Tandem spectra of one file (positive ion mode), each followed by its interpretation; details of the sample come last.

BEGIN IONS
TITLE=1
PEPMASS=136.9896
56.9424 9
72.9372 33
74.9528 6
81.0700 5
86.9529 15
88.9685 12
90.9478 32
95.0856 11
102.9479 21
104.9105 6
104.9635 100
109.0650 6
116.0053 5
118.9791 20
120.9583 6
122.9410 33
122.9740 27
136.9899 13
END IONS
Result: Likely inorganic or metal-containing ion. Retention time: 25.5 min.

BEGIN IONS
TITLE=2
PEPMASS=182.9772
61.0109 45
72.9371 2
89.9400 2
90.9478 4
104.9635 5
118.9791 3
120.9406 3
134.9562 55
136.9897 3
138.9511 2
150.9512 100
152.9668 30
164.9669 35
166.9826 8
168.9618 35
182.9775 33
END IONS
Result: Likely inorganic or metal-containing ion. Retention time: 25.5 min.

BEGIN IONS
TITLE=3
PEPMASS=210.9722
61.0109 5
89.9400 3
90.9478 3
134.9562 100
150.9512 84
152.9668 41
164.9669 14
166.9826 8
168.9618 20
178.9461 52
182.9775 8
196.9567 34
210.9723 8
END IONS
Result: Likely inorganic or metal-containing ion. Retention time: 25.5 min.

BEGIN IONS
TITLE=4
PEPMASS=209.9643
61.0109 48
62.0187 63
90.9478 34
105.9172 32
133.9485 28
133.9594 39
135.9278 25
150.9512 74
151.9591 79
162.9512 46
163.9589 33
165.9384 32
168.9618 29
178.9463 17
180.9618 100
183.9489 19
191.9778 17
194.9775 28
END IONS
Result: Likely inorganic or metal-containing ion. Retention time: 25.5 min.

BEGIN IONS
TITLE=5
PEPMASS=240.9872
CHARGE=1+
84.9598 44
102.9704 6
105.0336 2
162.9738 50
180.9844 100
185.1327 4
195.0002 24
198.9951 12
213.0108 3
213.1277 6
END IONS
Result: Likely inorganic or metal-containing ion. Retention time: 25.5 min.

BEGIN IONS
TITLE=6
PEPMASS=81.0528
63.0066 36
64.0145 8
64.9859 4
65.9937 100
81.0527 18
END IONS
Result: Ion formula probably C5H6N+. What was isolated is the M+1 isotope of that ion. Retention time: 25.5 min.

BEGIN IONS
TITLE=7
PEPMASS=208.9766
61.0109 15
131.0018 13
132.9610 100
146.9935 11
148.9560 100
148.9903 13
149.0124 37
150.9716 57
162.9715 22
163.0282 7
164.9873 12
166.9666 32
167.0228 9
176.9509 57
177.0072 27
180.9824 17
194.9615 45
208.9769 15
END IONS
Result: Mass differences fit CH4O to 176.9509, C2H2O to 166.9666, CH2O2 to 162.9715, C2H4O2 to 148.9560. Ranked ion formulas (unconfirmed): C7H7Cl2O3+, score 0.84; C6H7ClO4P+, score 0.13. Assuming C7H7Cl2O3+: assigned ions: 194.9615 C6H5Cl2O3+, 180.9824 C6H7Cl2O2+, 176.9509 C6H3Cl2O2+, 166.9666 C5H5Cl2O2+, 164.9873 C6H7Cl2O+, 162.9715 C6H5Cl2O+, 150.9716 C5H5Cl2O+, 148.9560 C5H3Cl2O+, 132.9610 C5H3Cl2+. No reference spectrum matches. Retention time: 25.5 min.

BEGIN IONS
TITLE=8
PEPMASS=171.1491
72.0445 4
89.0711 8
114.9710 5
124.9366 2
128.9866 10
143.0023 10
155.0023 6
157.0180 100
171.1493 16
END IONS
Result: Ion formula probably C9H19N2O+. Some main peaks are unassigned, so the spectrum may be mixed. Retention time: 25.6 min.

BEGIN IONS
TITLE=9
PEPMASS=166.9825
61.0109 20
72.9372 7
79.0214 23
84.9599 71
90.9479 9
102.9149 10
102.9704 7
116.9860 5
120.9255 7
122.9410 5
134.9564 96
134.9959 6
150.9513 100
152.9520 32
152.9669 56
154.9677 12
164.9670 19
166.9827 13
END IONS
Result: Likely inorganic or metal-containing ion. Retention time: 25.6 min.

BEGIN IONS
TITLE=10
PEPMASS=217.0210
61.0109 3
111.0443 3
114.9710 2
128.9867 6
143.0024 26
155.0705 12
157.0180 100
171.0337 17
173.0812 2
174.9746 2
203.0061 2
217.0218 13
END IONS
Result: Ranked ion formulas (unconfirmed): C6H9N4OS2+, score 0.22. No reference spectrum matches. Retention time: 25.6 min.

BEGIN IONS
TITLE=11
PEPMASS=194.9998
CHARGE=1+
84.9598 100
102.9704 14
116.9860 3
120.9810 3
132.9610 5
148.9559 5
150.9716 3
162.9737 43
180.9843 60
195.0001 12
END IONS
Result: Likely inorganic or metal-containing ion. Retention time: 25.6 min.

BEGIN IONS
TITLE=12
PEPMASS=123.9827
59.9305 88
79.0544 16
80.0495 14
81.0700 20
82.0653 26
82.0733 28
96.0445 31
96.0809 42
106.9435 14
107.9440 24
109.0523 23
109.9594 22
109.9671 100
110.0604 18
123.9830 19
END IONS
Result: Likely inorganic or metal-containing ion. This scan alone may not settle the call. Retention time: 25.6 min.

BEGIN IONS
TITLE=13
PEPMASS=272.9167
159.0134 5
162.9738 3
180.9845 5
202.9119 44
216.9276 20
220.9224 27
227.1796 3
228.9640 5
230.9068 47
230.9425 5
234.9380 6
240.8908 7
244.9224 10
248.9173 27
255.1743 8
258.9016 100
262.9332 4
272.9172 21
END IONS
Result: Likely inorganic or metal-containing ion. Retention time: 25.6 min.

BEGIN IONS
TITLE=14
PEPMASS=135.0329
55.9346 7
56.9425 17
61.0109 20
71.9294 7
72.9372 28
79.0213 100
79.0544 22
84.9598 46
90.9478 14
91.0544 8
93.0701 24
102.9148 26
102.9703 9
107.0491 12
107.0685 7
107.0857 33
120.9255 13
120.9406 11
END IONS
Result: Reads as calcium adduct ion (CaC3H11O3+). This scan alone may not settle the call. Retention time: 25.6 min.

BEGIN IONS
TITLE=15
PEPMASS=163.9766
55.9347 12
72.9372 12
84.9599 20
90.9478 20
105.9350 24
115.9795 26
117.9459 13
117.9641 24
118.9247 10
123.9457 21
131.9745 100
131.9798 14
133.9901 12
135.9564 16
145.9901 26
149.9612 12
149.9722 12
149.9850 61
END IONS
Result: Likely inorganic or metal-containing ion. Retention time: 25.6 min.

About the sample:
MS platform: Q Exactive HF
Preparation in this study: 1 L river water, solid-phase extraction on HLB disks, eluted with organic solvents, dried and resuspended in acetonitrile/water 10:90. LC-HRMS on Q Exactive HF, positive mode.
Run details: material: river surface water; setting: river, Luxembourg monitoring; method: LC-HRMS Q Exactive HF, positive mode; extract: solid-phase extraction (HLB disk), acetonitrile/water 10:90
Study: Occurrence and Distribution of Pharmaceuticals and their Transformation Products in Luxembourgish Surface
